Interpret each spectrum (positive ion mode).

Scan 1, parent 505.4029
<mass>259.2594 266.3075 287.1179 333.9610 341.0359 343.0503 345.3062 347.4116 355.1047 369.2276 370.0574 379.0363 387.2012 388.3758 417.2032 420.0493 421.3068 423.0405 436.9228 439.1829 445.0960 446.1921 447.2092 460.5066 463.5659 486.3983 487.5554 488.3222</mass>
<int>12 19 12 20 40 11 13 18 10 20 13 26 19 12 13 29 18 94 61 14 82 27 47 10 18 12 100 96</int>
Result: Ion formula probably C30H53N2O4+. A better scan would help confirm this. Much of the strong signal is not assigned to this ion. Eluted at 32.0 min.

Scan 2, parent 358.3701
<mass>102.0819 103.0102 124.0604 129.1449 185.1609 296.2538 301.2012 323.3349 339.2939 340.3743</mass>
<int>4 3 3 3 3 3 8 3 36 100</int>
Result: Ion formula probably C22H48NO2+. Eluted at 32.0 min.

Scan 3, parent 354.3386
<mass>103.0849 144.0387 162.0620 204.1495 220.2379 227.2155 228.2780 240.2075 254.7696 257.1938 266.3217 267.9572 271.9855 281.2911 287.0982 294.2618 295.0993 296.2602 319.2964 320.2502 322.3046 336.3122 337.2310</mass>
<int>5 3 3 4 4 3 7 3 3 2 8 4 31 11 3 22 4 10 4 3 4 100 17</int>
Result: Ion formula probably C22H44NO2+. Much of the strong signal is not assigned to this ion. Eluted at 32.2 min.

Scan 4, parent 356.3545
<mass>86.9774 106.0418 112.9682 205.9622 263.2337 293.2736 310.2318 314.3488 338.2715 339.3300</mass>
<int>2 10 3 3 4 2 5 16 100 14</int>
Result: Ion formula C22H46NO2+; adduct and structure open. A better scan would help confirm this. Much of the strong signal is not assigned to this ion. Eluted at 32.2 min.

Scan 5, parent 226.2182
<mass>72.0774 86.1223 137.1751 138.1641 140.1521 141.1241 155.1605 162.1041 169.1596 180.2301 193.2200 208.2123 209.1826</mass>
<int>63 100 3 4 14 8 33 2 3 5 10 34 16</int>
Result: Ion formula probably C14H28NO+. A better scan would help confirm this. Much of the strong signal is not assigned to this ion. Eluted at 32.2 min.

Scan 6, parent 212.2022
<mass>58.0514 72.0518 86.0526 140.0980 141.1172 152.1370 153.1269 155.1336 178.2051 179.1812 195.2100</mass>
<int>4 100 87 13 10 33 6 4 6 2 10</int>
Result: Ion formula C13H26NO+; adduct and structure open. A better scan would help confirm this. Much of the strong signal is not assigned to this ion. Eluted at 32.3 min.

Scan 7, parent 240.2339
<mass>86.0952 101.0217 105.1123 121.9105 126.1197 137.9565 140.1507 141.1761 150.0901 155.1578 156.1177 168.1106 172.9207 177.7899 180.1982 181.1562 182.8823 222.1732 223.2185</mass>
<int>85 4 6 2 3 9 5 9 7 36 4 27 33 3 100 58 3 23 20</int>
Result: Ion formula probably C15H30NO+. A better scan would help confirm this. Much of the strong signal is not assigned to this ion. Eluted at 32.4 min.

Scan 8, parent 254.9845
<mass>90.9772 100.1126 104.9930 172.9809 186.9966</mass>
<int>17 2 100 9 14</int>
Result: Likely salt cluster ion: C5H7O6Na4+. Eluted at 32.6 min.

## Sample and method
Organism or sample type: Homo sapiens
Instrument: LTQ Orbitrap Velos
Strain: HEK293T
Time: 48 h
Material: cells
Treatment: viral protein orf7a plasmid
Dataset: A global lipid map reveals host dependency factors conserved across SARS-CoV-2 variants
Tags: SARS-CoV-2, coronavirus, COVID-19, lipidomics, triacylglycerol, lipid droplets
